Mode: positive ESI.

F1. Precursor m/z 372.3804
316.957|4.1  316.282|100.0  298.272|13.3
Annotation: The ion is C23H50NO2+. A better scan would help confirm this. Much of the strong signal is not assigned to this ion. tR 28.6 min.

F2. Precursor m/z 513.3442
513.345|13.3 [precursor]  457.283|100.0 [C28H42O3P+]  401.221|20.5 [C24H34O3P+]
Annotation: Tentative composition C32H50O3P+. tR 29.4 min.
Candidates for C32H49O3P [M+H]+, with the chance of each: 0.12 CC(C)COp1oc2c(C(C)(C)C)cc(C(C)(C)C)cc2c2cc(C(C)(C)C)cc(C(C)(C)C)c2o1; 0.08 CCCCOp1oc2c(C(C)(C)C)cc(C(C)(C)C)cc2c2cc(C(C)(C)C)cc(C(C)(C)C)c2o1 (in silico); 0.04 CC(C)COp1oc2c(CC(C)C)cc(CC(C)C)cc2c2cc(CC(C)C)cc(CC(C)C)c2o1; 0.76 other

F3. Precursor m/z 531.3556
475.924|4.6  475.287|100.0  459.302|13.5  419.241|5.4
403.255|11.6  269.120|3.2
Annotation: Tentative composition C32H52O4P+. A better scan would help confirm this. Much of the strong signal is not assigned to this ion. tR 28.5 min.

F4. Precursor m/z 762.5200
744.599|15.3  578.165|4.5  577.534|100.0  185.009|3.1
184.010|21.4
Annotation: Tentative composition C40H77NO10P+. A better scan would help confirm this. tR 28.9 min.

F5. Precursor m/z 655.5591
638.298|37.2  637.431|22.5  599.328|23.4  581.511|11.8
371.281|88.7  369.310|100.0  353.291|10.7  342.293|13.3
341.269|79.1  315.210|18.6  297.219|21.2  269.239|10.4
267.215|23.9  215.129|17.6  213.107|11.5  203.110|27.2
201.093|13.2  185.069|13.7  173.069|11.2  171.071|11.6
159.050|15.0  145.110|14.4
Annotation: The ion is C43H75O4+. A better scan would help confirm this. tR 28.8 min.

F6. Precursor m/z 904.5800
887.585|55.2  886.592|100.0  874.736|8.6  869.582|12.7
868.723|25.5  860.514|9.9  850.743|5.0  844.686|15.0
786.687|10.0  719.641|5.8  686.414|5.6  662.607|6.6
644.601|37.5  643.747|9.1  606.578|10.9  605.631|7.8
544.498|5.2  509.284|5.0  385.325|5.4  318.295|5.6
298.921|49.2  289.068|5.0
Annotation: Tentative composition C45H88NNaO13P+. Another ion of the same compound would help confirm this. tR 28.6 min.

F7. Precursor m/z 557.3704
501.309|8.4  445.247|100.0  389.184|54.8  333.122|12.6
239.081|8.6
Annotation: Tentative formulas, best first: C34H54O4P+, score 0.41. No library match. tR 29.2 min.

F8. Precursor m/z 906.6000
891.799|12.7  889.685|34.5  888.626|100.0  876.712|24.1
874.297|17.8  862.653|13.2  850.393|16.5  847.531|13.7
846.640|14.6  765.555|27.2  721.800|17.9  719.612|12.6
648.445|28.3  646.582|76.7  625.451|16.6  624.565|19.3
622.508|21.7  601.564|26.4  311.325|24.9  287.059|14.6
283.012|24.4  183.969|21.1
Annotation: Tentative composition C47H89NO13P+. tR 29.3 min.

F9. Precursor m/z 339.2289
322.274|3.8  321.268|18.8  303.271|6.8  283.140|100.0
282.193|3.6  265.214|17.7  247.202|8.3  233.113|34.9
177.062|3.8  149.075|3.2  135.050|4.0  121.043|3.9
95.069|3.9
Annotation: The ion is C23H31O2+. A better scan would help confirm this. Much of the strong signal is not assigned to this ion. tR 28.5 min.

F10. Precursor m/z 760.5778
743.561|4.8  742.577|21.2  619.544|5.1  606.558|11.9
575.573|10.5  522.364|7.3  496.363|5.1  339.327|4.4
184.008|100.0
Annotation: Tentative composition C42H83NO8P+. tR 29.2 min.

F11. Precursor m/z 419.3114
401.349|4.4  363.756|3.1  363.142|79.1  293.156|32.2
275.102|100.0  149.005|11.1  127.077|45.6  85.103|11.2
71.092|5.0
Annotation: The ion is C26H43O4+. A better scan would help confirm this. Much of the strong signal is not assigned to this ion. tR 29.4 min.

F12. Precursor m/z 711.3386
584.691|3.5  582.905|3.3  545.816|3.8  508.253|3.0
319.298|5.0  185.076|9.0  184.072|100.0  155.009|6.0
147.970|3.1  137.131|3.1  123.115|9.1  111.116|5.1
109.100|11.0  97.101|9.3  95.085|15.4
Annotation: Small ions: 111.116 C8H15+, 109.100 C8H13+, 97.101 C7H13+, 95.085 C7H11+. No formula scored well. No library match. tR 29.0 min.

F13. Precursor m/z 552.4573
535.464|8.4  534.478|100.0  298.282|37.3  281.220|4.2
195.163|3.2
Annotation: Tentative composition C33H62NO5+. A better scan would help confirm this. tR 28.9 min.

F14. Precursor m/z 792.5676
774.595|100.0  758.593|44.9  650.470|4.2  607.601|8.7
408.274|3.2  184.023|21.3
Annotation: Tentative composition C42H83NO10P+. Much of the strong signal is not assigned to this ion. tR 28.7 min.

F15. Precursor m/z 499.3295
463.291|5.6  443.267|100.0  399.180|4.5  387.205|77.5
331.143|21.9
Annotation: Neutral losses: C4H8 to 443.267. Tentative formulas, best first: C31H48O3P+, score 0.14. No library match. tR 28.4 min.

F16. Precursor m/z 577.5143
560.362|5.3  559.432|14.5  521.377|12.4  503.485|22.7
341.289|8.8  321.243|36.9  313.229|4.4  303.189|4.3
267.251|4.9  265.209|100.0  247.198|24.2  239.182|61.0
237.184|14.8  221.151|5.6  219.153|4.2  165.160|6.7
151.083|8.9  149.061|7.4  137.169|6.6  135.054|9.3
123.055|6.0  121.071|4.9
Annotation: The ion is C37H69O4+. A better scan would help confirm this. tR 29.0 min.

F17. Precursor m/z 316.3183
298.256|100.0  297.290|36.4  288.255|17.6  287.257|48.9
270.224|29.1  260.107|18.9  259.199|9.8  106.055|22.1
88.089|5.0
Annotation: Tentative composition C19H42NO2+. tR 28.2 min.

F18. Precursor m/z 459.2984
459.300|56.8 [precursor]  417.215|7.0  403.202|64.1  361.153|18.0
347.174|100.0 [C20H28O3P+]  291.112|57.4 [C16H20O3P+]  291.076|6.4  235.050|9.6 [C12H12O3P+]
171.138|3.8
Annotation: Likely formula C28H43O3P ([M+H]+, ion C28H44O3P+). tR 28.3 min.
Candidates for C28H43O3P [M+H]+, with the chance of each: 0.24 bis(2,4-ditert-butylphenyl) hydrogen phosphite, CC(C)(C)c1ccc(OP(O)Oc2ccc(C(C)(C)C)cc2C(C)(C)C)c(C(C)(C)C)c1; 0.05 CC(C)(C)CC(C)(C)c1ccc(OP(O)Oc2ccc(C(C)(C)CC(C)(C)C)cc2)cc1; 0.05 bis(3,4-ditert-butylphenyl) hydrogen phosphite, CC(C)(C)c1ccc(OP(O)Oc2ccc(C(C)(C)C)c(C(C)(C)C)c2)cc1C(C)(C)C; 0.04 bis(4-tert-butylphenyl) 2-ethylhexyl phosphite, CCCCC(CC)COP(Oc1ccc(C(C)(C)C)cc1)Oc1ccc(C(C)(C)C)cc1; 0.04 bis(2,6-ditert-butylphenyl) hydrogen phosphite, CC(C)(C)c1cccc(C(C)(C)C)c1OP(O)Oc1c(C(C)(C)C)cccc1C(C)(C)C; 0.58 other

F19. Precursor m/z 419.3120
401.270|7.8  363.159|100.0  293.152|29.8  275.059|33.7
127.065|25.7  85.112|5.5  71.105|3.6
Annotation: The ion is C26H43O4+. A better scan would help confirm this. Much of the strong signal is not assigned to this ion. tR 28.3 min.

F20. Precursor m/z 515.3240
515.324|15.3 [precursor]  459.262|90.1 [C27H40O4P+]  417.215|10.7 [C24H34O4P+]  403.200|100.0 [C23H32O4P+]
361.154|8.1 [C20H26O4P+]  347.138|17.9 [C19H24O4P+]  270.277|3.3
Annotation: Tentative composition C31H48O4P+. tR 28.2 min.

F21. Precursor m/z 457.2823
457.283|100.0 [precursor]  401.221|58.3 [C24H34O3P+]  345.158|10.7 [C20H26O3P+]
Annotation: Likely formula C28H41O3P ([M+H]+, ion C28H42O3P+). tR 29.5 min.
Candidates for C28H41O3P [M+H]+, with the chance of each: 0.27 CC(C)(C)c1cc(C(C)(C)C)c2op(O)oc3c(C(C)(C)C)cc(C(C)(C)C)cc3c2c1; 0.73 other

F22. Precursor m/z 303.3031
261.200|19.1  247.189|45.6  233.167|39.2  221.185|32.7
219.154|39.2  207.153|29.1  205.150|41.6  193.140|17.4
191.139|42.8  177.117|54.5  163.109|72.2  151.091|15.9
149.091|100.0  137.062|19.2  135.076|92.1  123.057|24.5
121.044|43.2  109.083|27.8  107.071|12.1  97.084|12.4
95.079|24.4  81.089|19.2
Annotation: The ion is C22H39+. A better scan would help confirm this. Much of the strong signal is not assigned to this ion. tR 29.1 min.

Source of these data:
Sample origin: Homo sapiens
MS platform: LTQ Orbitrap Velos
Preparation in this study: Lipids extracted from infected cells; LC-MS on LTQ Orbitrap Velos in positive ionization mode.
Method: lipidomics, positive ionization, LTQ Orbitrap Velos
Material: cells
Treatment: mock infection
Dose: MOI 5
Time: 24 h post-infection
Strain: 2B4
Dataset: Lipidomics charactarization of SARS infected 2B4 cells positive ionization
